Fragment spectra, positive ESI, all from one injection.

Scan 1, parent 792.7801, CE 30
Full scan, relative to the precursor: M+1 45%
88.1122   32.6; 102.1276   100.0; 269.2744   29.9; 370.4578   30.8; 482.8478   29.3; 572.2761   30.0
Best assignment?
Tentative composition C51H102NO4+. Estimated probability 0.55. Eluted at 21.0 min.

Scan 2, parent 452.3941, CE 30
60.9176   26.9; 88.1120   55.0; 89.0596   89.8; 133.0862   100.0; 239.1483   67.5 (C10H23O6+); 260.3069   31.5
Annotation?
Tentative composition C24H54NO6+. Estimated probability 0.80. Eluted at 21.0 min.

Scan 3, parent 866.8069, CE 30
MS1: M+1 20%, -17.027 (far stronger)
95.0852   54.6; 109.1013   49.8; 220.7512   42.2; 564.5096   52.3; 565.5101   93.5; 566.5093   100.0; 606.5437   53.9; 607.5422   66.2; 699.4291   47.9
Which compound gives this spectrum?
Tentative composition C54H106NO6+. What was isolated is the M+2 isotope of that ion. Eluted at 21.0 min.

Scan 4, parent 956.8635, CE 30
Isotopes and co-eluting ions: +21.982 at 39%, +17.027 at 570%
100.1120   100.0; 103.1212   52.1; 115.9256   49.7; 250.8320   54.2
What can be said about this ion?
Tentative composition C61H114NO6+. Much of the strong signal is not assigned to this ion. Eluted at 21.0 min.

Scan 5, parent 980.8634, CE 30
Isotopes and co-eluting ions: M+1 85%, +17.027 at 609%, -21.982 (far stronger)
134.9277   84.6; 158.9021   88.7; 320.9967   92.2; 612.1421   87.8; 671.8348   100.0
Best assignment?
Tentative composition C63H114NO6+. Much of the strong signal is not assigned to this ion. Eluted at 21.0 min.

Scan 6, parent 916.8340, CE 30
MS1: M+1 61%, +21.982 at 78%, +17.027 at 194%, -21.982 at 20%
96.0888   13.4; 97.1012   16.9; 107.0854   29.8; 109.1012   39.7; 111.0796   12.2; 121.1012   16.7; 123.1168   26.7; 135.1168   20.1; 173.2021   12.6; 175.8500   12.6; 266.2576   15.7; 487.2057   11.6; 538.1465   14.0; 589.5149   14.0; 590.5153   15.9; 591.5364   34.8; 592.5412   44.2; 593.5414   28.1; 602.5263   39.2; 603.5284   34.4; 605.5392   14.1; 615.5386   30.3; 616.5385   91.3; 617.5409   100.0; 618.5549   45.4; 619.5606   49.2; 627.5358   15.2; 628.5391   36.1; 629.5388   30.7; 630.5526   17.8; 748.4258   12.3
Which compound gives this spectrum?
Tentative composition C58H110NO6+. Eluted at 21.0 min.

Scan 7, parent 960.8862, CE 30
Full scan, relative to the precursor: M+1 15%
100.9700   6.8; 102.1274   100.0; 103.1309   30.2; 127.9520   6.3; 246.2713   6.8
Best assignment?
Tentative composition C61H116NO6+. What was isolated is the M+2 isotope of that ion. Estimated probability 0.82. Eluted at 21.0 min.

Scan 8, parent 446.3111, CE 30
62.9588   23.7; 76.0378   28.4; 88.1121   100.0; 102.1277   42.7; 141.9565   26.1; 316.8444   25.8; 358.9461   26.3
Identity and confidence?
Low-mass fragments fit 102.1277 C6H16N+, 88.1121 C5H14N+. Formula candidates: C23H44NO7+, score 0.22. Eluted at 21.0 min.

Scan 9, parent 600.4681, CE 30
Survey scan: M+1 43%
88.1118   19.2; 89.0597   91.4 (C4H9O2+); 113.0998   13.6; 133.0859   100.0 (C6H13O3+); 177.1123   16.6 (C8H17O4+); 273.1001   13.7; 583.0598   13.3
Annotation?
Likely Polidocanol, CCCCCCCCCCCCOCCOCCOCCOCCOCCOCCOCCOCCOCCO or a close isomer (C30H62O10, [M+NH4]+). Estimated probability 0.85. Eluted at 21.0 min.
Structure candidates for C30H62O10 [M+NH4]+, most likely first: Polidocanol, CCCCCCCCCCCCOCCOCCOCCOCCOCCOCCOCCOCCOCCO 85%; none of these 15%

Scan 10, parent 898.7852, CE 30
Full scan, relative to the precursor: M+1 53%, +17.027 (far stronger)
95.0854   46.5 (C7H11+); 131.0855   38.4 (C10H11+); 543.5898   33.8; 579.5342   100.0 (C37H71O4+); 583.5204   33.5; 791.6469   39.0; 898.7974   42.8
Which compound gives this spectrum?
C57H104NO6+; most likely C57H100O6 as [M+NH4]+. No structure assigned. A better scan would help confirm this. Estimated probability 0.93. Eluted at 21.0 min.

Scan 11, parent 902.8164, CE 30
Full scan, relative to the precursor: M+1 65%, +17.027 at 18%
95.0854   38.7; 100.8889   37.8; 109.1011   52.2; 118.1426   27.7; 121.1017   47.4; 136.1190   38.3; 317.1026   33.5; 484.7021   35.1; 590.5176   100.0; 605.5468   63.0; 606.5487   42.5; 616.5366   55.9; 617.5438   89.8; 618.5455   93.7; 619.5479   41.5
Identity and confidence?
Tentative composition C57H108NO6+. Eluted at 21.0 min.

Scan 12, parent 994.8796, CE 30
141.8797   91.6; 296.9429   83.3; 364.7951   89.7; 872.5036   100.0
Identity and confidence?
Tentative composition C64H116NO6+. Much of the strong signal is not assigned to this ion. Eluted at 21.0 min.

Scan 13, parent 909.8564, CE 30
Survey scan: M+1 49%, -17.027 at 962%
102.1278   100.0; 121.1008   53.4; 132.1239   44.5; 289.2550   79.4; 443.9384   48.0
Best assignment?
Tentative composition C56H113N2O6+. This ion alone may not settle the call. Eluted at 21.0 min.

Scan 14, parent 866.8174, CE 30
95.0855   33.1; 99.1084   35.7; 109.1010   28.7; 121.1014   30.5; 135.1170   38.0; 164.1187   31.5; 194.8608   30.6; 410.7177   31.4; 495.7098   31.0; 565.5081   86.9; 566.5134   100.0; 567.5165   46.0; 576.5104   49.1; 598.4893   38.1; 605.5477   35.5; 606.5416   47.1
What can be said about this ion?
Tentative composition C54H108NO6+. Eluted at 21.0 min.

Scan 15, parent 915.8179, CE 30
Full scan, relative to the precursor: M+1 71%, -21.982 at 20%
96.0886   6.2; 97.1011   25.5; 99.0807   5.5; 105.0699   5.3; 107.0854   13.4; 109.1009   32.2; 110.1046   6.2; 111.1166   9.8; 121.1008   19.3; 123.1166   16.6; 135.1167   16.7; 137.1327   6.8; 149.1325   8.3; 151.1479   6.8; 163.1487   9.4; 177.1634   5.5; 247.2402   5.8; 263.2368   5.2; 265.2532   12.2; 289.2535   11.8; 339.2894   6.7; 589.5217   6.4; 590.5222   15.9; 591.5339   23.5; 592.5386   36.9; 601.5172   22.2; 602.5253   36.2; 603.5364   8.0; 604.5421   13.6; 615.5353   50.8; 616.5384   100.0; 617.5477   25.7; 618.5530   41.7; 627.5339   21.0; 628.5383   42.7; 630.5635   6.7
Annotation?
Ion formula C58H108NO6+; adduct and structure open. Likely class: Glycerolipids. What was isolated is the M+1 isotope of that ion. Estimated probability 0.96. Eluted at 21.0 min.

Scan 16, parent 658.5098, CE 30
88.1115   12.7; 89.0595   80.0 (C4H9O2+); 133.0858   100.0 (C6H13O3+); 177.1130   29.1; 179.1601   11.9; 457.4083   11.1
What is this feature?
C33H72NO11+; most likely C33H68O11 as [M+NH4]+. No structure assigned. Likely class: Organooxygen compounds. Estimated probability 0.76. Eluted at 21.0 min.
Structure candidates for C33H68O11 [M+NH4]+, most likely first: C13-Alcohol-10-ethoxylate, CCCCCCCCCCCCCOCCOCCOCCOCCOCCOCCOCCOCCOCCOCCO 23%; CCCCCCCCCCCC(C)OCCOCCOCCOCCOCCOCCOCCOCCOCCOCCO 20%; CC(C)CCCCCCCCCCOCCOCCOCCOCCOCCOCCOCCOCCOCCOCCO 5%; none of these 52%

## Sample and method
Organism or sample type: Caenorhabditis elegans
MS platform: Thermo Orbitrap ID-X Tribrid
Run details: material: whole worms (day 1 adults); method: positive mode lipidomics, C18; medium: NGM plates with OP50, 51 mM NaCl; genotype: osm-8(dr170) ptr-23(dr180) double mutant; time: day 1 adult; chromatography: Reversed phase; Thermo Accucore Vanquish C18+ UHPLC (100 x 2.1mm, 1.5um)
Data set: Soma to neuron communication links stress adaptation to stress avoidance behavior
